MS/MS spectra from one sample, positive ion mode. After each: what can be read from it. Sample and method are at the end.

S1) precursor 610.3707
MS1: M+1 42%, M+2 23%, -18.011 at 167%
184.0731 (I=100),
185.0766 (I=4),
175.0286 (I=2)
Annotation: Probably PC 21:1;O2, C29H56NO10P, as [M+H]+. Eluted at 2.9 min. CE 30.
Peak assignments: m/z 184.0731 C5H15NO4P+

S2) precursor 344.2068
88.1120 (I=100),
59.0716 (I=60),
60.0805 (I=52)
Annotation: Ion formula probably C17H30NO6+. This ion alone may not settle the call. The spectrum may be mixed. Eluted at 2.9 min. CE 30.
Peak assignments: m/z 88.1120 C5H14N+; m/z 60.0805 C3H10N+

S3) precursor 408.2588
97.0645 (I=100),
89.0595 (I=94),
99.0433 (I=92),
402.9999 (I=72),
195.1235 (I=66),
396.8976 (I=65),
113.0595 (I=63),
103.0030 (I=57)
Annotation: Ion formula probably C19H38NO8+. This ion alone may not settle the call. The spectrum may be mixed. Eluted at 2.9 min. CE 30.
Peak assignments: m/z 113.0595 C6H9O2+; m/z 103.0030 C3H3O4+; m/z 99.0433 C5H7O2+; m/z 97.0645 C6H9O+; m/z 89.0595 C4H9O2+

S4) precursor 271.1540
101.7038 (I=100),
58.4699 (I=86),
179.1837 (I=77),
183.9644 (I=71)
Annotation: Ion formula probably C14H23O5+. This ion alone may not settle the call. Some main peaks are unassigned, so the spectrum may be mixed. The spectrum may be mixed. Eluted at 2.9 min. CE 30.

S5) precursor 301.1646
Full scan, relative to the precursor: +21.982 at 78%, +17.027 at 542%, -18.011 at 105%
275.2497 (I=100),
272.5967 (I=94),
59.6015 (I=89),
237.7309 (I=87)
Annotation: Composition C15H25O6+; not identified further. This ion alone may not settle the call. Some main peaks are unassigned, so the spectrum may be mixed. Eluted at 2.9 min. CE 30.

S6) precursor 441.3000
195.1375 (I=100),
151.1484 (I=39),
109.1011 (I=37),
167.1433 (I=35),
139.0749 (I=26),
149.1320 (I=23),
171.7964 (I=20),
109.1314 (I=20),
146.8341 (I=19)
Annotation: Low-mass fragments fit 149.1320 C11H17+, 109.1011 C8H13+. No formula scored well. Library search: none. The spectrum may be mixed. Eluted at 2.9 min. CE 30.

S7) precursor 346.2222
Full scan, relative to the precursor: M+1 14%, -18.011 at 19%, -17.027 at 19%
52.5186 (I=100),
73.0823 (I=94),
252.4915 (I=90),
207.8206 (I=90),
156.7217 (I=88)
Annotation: Ion formula probably C17H32NO6+. This scan alone may not settle the call. Some main peaks are unassigned, so the spectrum may be mixed. Eluted at 2.9 min. CE 30.

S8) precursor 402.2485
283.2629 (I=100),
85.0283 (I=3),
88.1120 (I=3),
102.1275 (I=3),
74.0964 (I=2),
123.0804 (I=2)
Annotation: Ion formula probably C20H36NO7+. This ion alone may not settle the call. The spectrum may be mixed. Eluted at 2.9 min. CE 30.
Peak assignments: m/z 283.2629 C18H35O2+ (loss of C2HNO5)

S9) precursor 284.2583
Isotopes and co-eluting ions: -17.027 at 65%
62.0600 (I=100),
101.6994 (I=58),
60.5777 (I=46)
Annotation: Composition C17H34NO2+; not identified further. This scan alone may not settle the call. Some main peaks are unassigned, so the spectrum may be mixed. Eluted at 2.9 min. CE 30.

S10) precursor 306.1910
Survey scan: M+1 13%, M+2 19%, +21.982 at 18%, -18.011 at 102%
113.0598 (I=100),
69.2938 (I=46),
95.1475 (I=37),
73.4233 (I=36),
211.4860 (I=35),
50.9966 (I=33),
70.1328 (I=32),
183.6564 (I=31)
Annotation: Composition C14H28NO6+; not identified further. This scan alone may not settle the call. Some main peaks are unassigned, so the spectrum may be mixed. Eluted at 2.9 min. CE 30.

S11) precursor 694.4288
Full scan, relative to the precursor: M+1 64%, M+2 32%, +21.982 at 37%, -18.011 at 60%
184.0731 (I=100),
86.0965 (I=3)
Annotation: Ion formula probably C34H65NO11P+. This ion alone may not settle the call. Eluted at 2.9 min. CE 30.
Peak assignments: m/z 184.0731 C5H15NO4P+

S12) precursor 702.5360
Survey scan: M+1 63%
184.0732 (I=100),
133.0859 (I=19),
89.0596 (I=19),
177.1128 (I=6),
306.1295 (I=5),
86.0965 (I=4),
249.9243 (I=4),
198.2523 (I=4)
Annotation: Low-mass fragments fit 133.0859 C6H13O3+, 89.0596 C4H9O2+. No formula scored well. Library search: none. Eluted at 2.9 min. CE 30.

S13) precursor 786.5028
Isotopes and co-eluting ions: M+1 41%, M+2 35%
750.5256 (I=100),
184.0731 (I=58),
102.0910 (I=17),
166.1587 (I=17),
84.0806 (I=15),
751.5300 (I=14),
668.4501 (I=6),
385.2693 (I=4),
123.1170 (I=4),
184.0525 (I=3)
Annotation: Precursor loses HCl to 750.5256. Low-mass fragments fit 166.1587 C11H20N+, 102.0910 C5H12NO+, 84.0806 C5H10N+. No formula scored well. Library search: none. Eluted at 2.9 min. CE 30.

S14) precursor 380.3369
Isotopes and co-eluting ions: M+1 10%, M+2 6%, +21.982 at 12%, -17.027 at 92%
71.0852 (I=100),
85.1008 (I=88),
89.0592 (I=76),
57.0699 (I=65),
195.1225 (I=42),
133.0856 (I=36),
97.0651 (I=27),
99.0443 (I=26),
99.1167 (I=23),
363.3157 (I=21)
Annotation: Tentatively 3,6,9,12-Tetraoxatetracosan-1-ol, CCCCCCCCCCCCOCCOCCOCCOCCO or a related isomer (C20H42O5, [M+NH4]+). Eluted at 2.9 min. CE 30.
Ranked candidates for C20H42O5 [M+NH4]+: 3,6,9,12-Tetraoxatetracosan-1-ol, CCCCCCCCCCCCOCCOCCOCCOCCO 0.52; 2-[2-[2-[2-(3-methylundecoxy)ethoxy]ethoxy]ethoxy]ethanol, CCCCCCCCC(C)CCOCCOCCOCCOCCO 0.12; 2-[2-[2-[2-(4-methylundecoxy)ethoxy]ethoxy]ethoxy]ethanol, CCCCCCCC(C)CCCOCCOCCOCCOCCO 0.03; not listed 0.33
Peak assignments: m/z 195.1225 C8H19O5+ (loss of C12H27N); m/z 99.1167 C7H15+; m/z 99.0443 C5H7O2+; m/z 97.0651 C6H9O+; m/z 85.1008 C6H13+; m/z 71.0852 C5H11+; m/z 57.0699 C4H9+

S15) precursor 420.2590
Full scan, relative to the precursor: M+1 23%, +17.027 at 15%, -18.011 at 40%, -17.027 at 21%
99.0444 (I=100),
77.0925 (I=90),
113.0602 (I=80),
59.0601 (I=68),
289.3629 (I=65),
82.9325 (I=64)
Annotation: Ion formula probably C20H38NO8+. This scan alone may not settle the call. Some main peaks are unassigned, so the spectrum may be mixed. Eluted at 2.9 min. CE 30.

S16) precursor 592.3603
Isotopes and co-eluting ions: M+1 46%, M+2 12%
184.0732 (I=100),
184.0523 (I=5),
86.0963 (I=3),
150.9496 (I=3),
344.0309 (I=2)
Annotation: Ion formula probably C29H55NO9P+. This scan alone may not settle the call. Eluted at 2.9 min. CE 30.
Peak assignments: m/z 184.0732 C5H15NO4P+

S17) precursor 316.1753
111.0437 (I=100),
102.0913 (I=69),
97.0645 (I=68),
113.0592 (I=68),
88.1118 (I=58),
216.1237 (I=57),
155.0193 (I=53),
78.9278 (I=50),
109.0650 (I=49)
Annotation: Ion formula probably C15H26NO6+. The spectrum may be mixed. Eluted at 2.9 min. CE 30.
Peak assignments: m/z 113.0592 C6H9O2+; m/z 111.0437 C6H7O2+; m/z 109.0650 C7H9O+; m/z 102.0913 C5H12NO+; m/z 97.0645 C6H9O+; m/z 88.1118 C5H14N+

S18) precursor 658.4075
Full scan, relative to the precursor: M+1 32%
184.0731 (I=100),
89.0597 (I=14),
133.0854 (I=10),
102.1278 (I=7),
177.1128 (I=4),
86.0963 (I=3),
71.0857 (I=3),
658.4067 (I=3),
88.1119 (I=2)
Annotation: A weak lead: PS O-28:4, C34H60NO9P, [M+H]+. Eluted at 2.9 min. CE 30.
Peak assignments: m/z 658.4067 C34H61NO9P+ precursor; m/z 184.0731 C5H15NO4P+; m/z 102.1278 C6H16N+

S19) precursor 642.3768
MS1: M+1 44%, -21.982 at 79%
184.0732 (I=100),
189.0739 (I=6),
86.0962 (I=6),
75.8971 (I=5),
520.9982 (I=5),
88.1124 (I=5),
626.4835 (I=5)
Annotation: Ion formula probably C33H57NO9P+. This scan alone may not settle the call. Eluted at 2.9 min. CE 30.
Peak assignments: m/z 184.0732 C5H15NO4P+; m/z 88.1124 C5H14N+; m/z 86.0962 C5H12N+

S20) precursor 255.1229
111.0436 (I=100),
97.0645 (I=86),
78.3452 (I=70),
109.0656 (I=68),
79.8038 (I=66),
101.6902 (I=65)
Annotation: Ion formula probably C13H19O5+. The spectrum may be mixed. Eluted at 2.9 min. CE 30.

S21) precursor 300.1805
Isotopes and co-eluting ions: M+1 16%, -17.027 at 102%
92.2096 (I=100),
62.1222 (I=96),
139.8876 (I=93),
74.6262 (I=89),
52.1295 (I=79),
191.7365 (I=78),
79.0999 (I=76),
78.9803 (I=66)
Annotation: Ion formula probably C15H26NO5+. This scan alone may not settle the call. Some main peaks are unassigned, so the spectrum may be mixed. Eluted at 2.9 min. CE 30.

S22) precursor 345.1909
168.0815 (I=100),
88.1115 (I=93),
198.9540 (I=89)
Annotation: Ion formula probably C17H29O7+. This ion alone may not settle the call. Some main peaks are unassigned, so the spectrum may be mixed. The spectrum may be mixed. Eluted at 2.9 min. CE 30.

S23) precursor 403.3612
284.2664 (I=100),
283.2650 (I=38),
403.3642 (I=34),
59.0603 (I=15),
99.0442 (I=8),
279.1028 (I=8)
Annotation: Ion formula probably C23H48NO4+. What was isolated is the M+1 isotope of that ion. The spectrum may be mixed. Eluted at 2.9 min. CE 30.

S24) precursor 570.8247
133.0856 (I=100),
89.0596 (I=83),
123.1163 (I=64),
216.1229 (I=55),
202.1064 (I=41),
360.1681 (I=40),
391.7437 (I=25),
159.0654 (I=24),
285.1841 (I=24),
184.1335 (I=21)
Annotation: Low-mass fragments fit 133.0856 C6H13O3+, 123.1163 C9H15+, 89.0596 C4H9O2+. No formula scored well. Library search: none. The spectrum may be mixed. Eluted at 2.9 min. CE 30.

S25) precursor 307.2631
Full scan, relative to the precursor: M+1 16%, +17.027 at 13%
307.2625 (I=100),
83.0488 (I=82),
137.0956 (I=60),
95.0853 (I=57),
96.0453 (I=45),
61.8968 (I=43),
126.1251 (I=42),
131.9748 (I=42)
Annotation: Ion formula probably C20H35O2+. Eluted at 2.9 min. CE 30.
Ranked candidates for C20H34O2 [M+H]+: CC1=CCOC1CC1C(C)(O)CCC2C(C)(C)CCCC21C 0.08; 16-hydroxy-2,6,10,14-tetramethylhexadeca-2,6,10-trien-4-one, CC(C)=CC(=O)CC(C)=CCCC(C)=CCCC(C)CCO 0.05; not listed 0.87
Peak assignments: m/z 307.2625 C20H35O2+ precursor; m/z 137.0956 C9H13O+ (loss of C11H22O); m/z 95.0853 C7H11+; m/z 83.0488 C5H7O+

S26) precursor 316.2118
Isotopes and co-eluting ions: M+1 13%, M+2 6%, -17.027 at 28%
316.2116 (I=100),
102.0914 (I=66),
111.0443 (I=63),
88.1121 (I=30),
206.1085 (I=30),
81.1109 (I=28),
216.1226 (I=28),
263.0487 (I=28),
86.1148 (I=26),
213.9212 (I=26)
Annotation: Ion formula probably C16H30NO5+. This scan alone may not settle the call. Eluted at 2.9 min. CE 30.
Peak assignments: m/z 316.2116 C16H30NO5+ precursor; m/z 216.1226 C10H18NO4+ (loss of C6H12O); m/z 111.0443 C6H7O2+; m/z 102.0914 C5H12NO+; m/z 88.1121 C5H14N+

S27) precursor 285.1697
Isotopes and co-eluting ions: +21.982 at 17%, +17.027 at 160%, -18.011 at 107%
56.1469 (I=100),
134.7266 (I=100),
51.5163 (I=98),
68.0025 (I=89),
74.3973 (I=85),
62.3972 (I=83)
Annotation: Composition C15H25O5+; not identified further. This scan alone may not settle the call. Some main peaks are unassigned, so the spectrum may be mixed. Eluted at 2.9 min. CE 30.

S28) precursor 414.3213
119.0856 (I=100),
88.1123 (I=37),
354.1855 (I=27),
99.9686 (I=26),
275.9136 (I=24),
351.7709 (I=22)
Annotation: Ion formula probably C23H44NO5+. This scan alone may not settle the call. The spectrum may be mixed. Eluted at 2.9 min. CE 30.
Peak assignments: m/z 119.0856 C9H11+; m/z 88.1123 C5H14N+

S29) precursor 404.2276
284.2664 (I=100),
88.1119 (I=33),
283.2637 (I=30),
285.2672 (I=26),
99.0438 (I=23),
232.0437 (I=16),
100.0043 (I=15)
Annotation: Low-mass fragments fit 99.0438 C5H7O2+, 88.1119 C5H14N+. No formula scored well. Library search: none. The spectrum may be mixed. Eluted at 3.0 min. CE 30.

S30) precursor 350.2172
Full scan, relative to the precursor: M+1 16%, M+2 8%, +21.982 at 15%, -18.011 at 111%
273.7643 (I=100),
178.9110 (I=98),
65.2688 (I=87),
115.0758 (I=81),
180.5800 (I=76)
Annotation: Ion formula probably C16H32NO7+. This scan alone may not settle the call. Some main peaks are unassigned, so the spectrum may be mixed. Eluted at 3.0 min. CE 30.

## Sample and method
Organism or sample type: Caenorhabditis elegans
MS platform: Thermo Orbitrap ID-X Tribrid
This injection: material: whole worms (day 1 adults); genotype: osm-8(dr170) ptr-23(dr180) double mutant; medium: NGM plates with OP50, 51 mM NaCl; method: positive mode lipidomics, C18; time: day 1 adult; sample source: C.Elegans tissue
Dataset: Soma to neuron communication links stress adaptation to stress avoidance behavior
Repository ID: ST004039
